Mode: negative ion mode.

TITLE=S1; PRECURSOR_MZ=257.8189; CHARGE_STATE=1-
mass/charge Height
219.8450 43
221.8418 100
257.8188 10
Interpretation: Reads as inorganic or metal-containing ion. tR 19.2 min. Energy setting: 25.

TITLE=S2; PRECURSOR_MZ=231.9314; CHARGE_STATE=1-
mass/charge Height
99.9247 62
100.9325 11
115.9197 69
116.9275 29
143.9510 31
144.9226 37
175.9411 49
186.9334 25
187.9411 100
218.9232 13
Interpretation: Reads as inorganic or metal-containing ion. tR 19.1 min. Energy setting: 25.

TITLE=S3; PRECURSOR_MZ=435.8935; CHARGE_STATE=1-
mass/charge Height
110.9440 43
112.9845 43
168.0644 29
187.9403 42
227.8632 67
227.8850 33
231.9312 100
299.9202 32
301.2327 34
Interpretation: Reads as inorganic or metal-containing ion. tR 19.1 min. Energy setting: 25.

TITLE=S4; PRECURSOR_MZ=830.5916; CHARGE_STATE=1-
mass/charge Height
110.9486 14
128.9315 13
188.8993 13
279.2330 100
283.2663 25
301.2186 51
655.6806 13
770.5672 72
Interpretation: Likely formula C44H84NO8P ([M+HCOO]-, ion C45H85NO10P-). tR 19.2 min. Energy setting: 25.

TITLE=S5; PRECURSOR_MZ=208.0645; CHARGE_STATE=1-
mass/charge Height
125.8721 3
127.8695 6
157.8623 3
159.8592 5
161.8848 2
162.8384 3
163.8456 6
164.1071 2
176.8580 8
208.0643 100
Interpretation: Reads as inorganic or metal-containing ion. tR 19.2 min. Energy setting: 25.

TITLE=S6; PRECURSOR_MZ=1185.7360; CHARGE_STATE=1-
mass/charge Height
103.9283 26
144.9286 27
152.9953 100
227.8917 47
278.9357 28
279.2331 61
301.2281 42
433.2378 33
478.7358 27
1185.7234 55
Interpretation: Tentative composition C63H111O16P2-. A better scan would help confirm this. tR 19.2 min. Energy setting: 25.

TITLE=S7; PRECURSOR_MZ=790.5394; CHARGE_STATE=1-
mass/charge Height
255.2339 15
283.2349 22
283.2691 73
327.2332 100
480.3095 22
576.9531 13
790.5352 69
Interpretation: Likely formula C45H78NO8P ([M-H]-, ion C45H77NO8P-). tR 19.1 min. Energy setting: 25.

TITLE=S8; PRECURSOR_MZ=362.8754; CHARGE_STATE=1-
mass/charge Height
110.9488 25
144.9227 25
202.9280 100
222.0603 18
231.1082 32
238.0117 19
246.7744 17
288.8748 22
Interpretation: Reads as inorganic or metal-containing ion. tR 19.2 min. Energy setting: 25.

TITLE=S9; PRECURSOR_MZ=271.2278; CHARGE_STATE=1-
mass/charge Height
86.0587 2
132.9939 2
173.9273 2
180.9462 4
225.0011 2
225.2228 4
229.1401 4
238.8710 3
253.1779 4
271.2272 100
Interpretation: Ion formula C16H31O3-; adduct and structure open. tR 19.1 min. Energy setting: 25.

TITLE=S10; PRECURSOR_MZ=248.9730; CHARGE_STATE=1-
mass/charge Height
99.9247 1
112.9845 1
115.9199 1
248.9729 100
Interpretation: Reads as inorganic or metal-containing ion. A better scan would help confirm this. tR 19.2 min. Energy setting: 25.

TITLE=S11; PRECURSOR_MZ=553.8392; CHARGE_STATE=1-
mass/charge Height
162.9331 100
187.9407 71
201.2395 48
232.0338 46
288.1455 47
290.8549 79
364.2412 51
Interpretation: Reads as inorganic or metal-containing ion. A better scan would help confirm this. tR 19.2 min. Energy setting: 25.

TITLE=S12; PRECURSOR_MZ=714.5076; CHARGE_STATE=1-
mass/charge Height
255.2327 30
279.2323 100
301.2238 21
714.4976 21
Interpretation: Likely formula C39H74NO8P ([M-H]-, ion C39H73NO8P-). tR 19.2 min. Energy setting: 25.
Peak assignments: m/z 279.2323 C18H31O2-; m/z 255.2327 C16H31O2-

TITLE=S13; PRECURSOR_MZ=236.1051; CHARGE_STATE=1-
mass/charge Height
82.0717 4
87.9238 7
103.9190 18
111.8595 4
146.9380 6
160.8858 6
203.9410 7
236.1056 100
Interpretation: Reads as inorganic or metal-containing ion. A better scan would help confirm this. The spectrum may be mixed. tR 19.2 min. Energy setting: 25.

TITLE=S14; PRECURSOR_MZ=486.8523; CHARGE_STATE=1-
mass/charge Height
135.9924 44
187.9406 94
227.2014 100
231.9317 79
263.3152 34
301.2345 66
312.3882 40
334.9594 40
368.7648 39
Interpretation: Reads as inorganic or metal-containing ion. A better scan would help confirm this. tR 19.2 min. Energy setting: 25.

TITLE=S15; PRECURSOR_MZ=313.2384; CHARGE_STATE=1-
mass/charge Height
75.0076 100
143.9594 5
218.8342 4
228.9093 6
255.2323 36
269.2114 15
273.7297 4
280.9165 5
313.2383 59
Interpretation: Likely formula C18H34O4 ([M-H]-, ion C18H33O4-). tR 19.1 min. Energy setting: 25.

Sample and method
Organism or sample type: Mus musculus
MS platform: Thermo Q Exactive Plus Orbitrap
Material: liver
Treatment: 24 h fasting, no NAC
Genotype: wild type
Method: negative mode, reversed phase C18
Sample: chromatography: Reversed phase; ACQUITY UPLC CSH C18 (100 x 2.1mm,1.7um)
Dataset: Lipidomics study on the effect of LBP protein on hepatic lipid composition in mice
